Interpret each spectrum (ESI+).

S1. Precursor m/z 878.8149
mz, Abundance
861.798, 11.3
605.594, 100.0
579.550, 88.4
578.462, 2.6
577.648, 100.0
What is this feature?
Tentative composition C55H108NO6+. Retention time: 1724 s.

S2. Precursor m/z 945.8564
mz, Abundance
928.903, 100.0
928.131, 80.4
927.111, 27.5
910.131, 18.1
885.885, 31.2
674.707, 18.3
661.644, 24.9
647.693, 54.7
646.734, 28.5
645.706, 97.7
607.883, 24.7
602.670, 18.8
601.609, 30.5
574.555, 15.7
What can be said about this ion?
Tentative composition C59H113N2O6+. This ion alone may not settle the call. Retention time: 1725 s.

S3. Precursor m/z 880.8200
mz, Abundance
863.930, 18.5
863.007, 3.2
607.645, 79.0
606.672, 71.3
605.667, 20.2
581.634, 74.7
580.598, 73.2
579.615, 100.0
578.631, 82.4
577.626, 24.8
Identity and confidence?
Tentative composition C55H108NO6+. What was isolated is the M+2 isotope of that ion. Retention time: 1726 s.

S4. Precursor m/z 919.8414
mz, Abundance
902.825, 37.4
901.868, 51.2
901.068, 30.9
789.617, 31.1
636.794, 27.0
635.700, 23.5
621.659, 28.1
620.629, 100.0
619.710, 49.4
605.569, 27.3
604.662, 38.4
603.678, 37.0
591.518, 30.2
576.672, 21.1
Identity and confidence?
Ion formula C57H111N2O6+; adduct and structure open. This ion alone may not settle the call. Retention time: 1729 s.

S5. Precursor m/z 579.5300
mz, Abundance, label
579.534, 100.0, precursor
267.268, 7.4, C18H35O+
239.237, 14.8, C16H31O+
165.164, 3.3, C12H21+
151.148, 4.6, C11H19+
137.132, 10.8, C10H17+
135.117, 4.1, C10H15+
125.132, 3.4, C9H17+
123.117, 23.3, C9H15+
121.101, 4.2, C9H13+
111.117, 10.4, C8H15+
109.101, 39.5, C8H13+
97.101, 21.7, C7H13+
95.085, 55.8, C7H11+
Which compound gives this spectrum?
Tentative composition C37H71O4+. Retention time: 1729 s.

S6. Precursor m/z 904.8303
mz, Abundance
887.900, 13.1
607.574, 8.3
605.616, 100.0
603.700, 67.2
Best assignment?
Tentative composition C57H110NO6+. This scan alone may not settle the call. Retention time: 1731 s.

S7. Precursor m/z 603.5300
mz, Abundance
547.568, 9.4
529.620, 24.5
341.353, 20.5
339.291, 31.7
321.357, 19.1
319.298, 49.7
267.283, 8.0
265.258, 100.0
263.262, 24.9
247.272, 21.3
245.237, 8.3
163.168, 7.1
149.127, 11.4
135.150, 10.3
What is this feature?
Ion formula C39H71O4+; adduct and structure open. This scan alone may not settle the call. Retention time: 1734 s.

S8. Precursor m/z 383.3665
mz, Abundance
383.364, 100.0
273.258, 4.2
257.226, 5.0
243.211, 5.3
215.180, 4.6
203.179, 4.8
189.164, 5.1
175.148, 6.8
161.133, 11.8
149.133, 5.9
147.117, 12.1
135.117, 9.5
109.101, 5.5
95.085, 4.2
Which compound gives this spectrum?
Tentative formulas, best first: C28H47+ (100% of fragment height). If C28H47+: assigned ions: 273.258 C20H33+, 257.226 C19H29+, 243.211 C18H27+, 215.180 C16H23+, 203.179 C15H23+, 189.164 C14H21+, 175.148 C13H19+, 161.133 C12H17+, 149.133 C11H17+, 147.117 C11H15+, 135.117 C10H15+, 109.101 C8H13+, 95.085 C7H11+. Retention time: 1735 s.

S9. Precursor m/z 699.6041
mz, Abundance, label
699.604, 96.2, precursor
397.383, 13.4, C29H49+
304.233, 4.5, 
303.229, 100.0, C18H32NaO2+
161.133, 4.2, C12H17+
149.133, 2.9, 
147.117, 4.1, C11H15+
135.117, 2.9, 
109.101, 2.2, 
Annotation?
Likely SE 29:1/18:2, CCCCCC=CCC=CCCCCCCCC(=O)OC1CCC2(C)C(=CCC3C2CCC2(C)C(C(C)CCC(CC)C(C)C)CCC32)C1 or a close isomer (C47H80O2, [M+Na]+). Confidence 0.79. Retention time: 1745 s.
Ranked candidates for C47H80O2 [M+Na]+: 0.79 SE 29:1/18:2, CCCCCC=CCC=CCCCCCCCC(=O)OC1CCC2(C)C(=CCC3C2CCC2(C)C(C(C)CCC(CC)C(C)C)CCC32)C1 | 0.21 not listed

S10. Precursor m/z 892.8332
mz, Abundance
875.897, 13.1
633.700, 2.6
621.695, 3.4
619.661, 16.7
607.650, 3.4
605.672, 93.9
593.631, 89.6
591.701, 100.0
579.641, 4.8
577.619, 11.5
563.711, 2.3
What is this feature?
Tentative composition C56H110NO6+. This scan alone may not settle the call. Retention time: 1748 s.

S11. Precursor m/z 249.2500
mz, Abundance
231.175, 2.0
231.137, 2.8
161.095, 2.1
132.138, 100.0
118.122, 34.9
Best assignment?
Unassigned. Retention time: 1751 s.

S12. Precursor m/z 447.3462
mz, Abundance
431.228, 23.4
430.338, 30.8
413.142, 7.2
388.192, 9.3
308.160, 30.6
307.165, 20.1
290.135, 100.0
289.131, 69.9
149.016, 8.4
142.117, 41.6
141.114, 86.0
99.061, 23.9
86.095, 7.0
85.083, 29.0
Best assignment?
Ion formula C28H47O4+; adduct and structure open. This scan alone may not settle the call. Some main peaks are unassigned, so the spectrum may be mixed. Retention time: 1752 s.

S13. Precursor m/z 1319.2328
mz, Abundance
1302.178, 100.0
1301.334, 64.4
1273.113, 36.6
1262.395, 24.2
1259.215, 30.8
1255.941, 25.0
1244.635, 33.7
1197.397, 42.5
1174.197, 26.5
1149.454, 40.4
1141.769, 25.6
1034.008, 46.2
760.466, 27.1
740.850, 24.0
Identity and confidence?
Tentative composition C90H160NO4+. This ion alone may not settle the call. Retention time: 1758 s.

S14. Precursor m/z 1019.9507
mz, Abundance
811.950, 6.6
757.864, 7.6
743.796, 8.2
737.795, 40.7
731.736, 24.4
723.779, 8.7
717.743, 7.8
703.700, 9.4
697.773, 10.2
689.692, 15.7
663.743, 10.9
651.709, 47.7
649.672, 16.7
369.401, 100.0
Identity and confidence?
Tentative composition C72H123O2+. This scan alone may not settle the call. Some main peaks are unassigned, so the spectrum may be mixed. Retention time: 1758 s.

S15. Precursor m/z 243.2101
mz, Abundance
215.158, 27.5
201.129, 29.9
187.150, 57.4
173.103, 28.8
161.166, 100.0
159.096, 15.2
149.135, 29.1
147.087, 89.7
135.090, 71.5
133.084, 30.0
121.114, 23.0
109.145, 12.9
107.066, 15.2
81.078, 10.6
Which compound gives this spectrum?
Ion formula C18H27+; adduct and structure open. This scan alone may not settle the call. Some main peaks are unassigned, so the spectrum may be mixed. Retention time: 1761 s.

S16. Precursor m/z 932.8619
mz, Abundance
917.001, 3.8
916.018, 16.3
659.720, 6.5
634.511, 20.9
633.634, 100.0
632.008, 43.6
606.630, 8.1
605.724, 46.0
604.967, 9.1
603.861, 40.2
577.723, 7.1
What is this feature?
Tentative composition C59H114NO6+. Retention time: 1763 s.

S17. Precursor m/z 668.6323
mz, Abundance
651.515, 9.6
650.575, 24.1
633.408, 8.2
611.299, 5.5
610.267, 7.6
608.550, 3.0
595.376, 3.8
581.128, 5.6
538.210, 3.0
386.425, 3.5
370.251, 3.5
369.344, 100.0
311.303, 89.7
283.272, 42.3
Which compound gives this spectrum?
Ion formula C45H82NO2+; adduct and structure open. Some main peaks are unassigned, so the spectrum may be mixed. Retention time: 1765 s.

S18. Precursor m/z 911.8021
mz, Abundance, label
911.805, 100.0, precursor
630.552, 3.7, 
629.547, 9.9, 
628.537, 9.4, 
627.533, 22.7, C39H72NaO4+
608.570, 3.9, 
607.566, 10.7, 
606.555, 8.5, 
605.551, 20.9, C39H73O4+
599.502, 1.4, C37H68NaO4+
267.268, 1.4, C18H35O+
265.253, 1.5, C18H33O+
109.101, 1.4, C8H13+
95.085, 1.8, C7H11+
Best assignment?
Ion C57H108NaO6+, likely [M+Na]+ of C57H108O6; structure open. Likely class: Glycerolipids. Confidence 0.87. Retention time: 1766 s.

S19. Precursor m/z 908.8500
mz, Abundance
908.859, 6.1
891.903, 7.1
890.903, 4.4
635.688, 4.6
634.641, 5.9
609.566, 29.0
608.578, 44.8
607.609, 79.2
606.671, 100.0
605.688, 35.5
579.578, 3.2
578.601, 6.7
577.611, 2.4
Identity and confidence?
Tentative composition C57H112NO6+. What was isolated is the M+2 isotope of that ion. Retention time: 1767 s.

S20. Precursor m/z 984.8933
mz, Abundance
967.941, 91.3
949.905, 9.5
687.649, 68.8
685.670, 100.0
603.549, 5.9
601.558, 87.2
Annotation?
Ion C63H118NO6+, likely [M+NH4]+ of C63H114O6; structure open. Retention time: 1768 s.

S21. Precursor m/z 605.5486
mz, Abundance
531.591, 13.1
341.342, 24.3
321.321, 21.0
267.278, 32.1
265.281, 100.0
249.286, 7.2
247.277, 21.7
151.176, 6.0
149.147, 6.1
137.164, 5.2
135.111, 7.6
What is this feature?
Tentative composition C39H73O4+. Retention time: 1770 s.

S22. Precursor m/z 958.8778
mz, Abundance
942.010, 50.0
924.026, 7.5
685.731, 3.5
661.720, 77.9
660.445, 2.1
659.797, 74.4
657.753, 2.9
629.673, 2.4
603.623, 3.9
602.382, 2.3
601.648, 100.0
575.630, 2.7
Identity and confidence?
Tentative composition C61H116NO6+. Retention time: 1772 s.

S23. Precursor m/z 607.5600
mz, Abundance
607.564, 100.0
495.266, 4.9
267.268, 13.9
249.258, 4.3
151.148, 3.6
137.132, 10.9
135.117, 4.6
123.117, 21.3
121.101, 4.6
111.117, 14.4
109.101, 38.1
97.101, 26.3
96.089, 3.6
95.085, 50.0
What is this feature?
By mass alone: 151.148 C11H19+, 137.132 C10H17+, 135.117 C10H15+, 123.117 C9H15+, 121.101 C9H13+, 111.117 C8H15+, 109.101 C8H13+, 97.101 C7H13+, 95.085 C7H11+. Retention time: 1772 s.

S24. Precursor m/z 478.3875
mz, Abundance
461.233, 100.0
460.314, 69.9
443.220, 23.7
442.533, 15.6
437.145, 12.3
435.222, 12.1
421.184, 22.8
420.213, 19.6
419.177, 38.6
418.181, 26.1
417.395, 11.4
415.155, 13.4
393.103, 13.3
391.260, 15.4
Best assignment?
Tentative composition C29H52NO4+. This scan alone may not settle the call. Retention time: 1800 s.

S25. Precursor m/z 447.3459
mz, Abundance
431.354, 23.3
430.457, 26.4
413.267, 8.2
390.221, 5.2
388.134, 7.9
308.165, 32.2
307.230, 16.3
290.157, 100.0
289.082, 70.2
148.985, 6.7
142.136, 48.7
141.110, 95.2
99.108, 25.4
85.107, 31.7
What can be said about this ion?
Tentative composition C28H47O4+. This scan alone may not settle the call. Some main peaks are unassigned, so the spectrum may be mixed. Retention time: 1803 s.

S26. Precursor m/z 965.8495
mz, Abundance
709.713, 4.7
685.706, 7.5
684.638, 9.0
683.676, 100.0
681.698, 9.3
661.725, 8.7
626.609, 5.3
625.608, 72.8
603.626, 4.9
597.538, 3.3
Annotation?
Ion formula C61H114NaO6+; adduct and structure open. This scan alone may not settle the call. Retention time: 1820 s.

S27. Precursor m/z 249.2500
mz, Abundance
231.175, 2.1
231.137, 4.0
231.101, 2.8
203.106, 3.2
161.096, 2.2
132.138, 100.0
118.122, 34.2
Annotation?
No confident match or formula. Retention time: 1832 s.

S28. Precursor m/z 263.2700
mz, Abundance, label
146.154, 2.4, 
132.138, 100.0, C7H18NO+
104.992, 9.7, 
Which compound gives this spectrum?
Tentative composition C14H35N2O2+. Confidence 0.74. Retention time: 1835 s.

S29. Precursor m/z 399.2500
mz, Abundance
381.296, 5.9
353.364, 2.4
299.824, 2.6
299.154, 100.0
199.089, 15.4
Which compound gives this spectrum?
Ion formula C18H40O7P+; adduct and structure open. This scan alone may not settle the call. Some main peaks are unassigned, so the spectrum may be mixed. Retention time: 1839 s.

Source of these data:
Sample origin: Homo sapiens
Instrument: LTQ Velos ETD
Method: LC-MS/MS lipidomics positive mode
Clinical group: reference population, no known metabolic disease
Material: blood plasma
Data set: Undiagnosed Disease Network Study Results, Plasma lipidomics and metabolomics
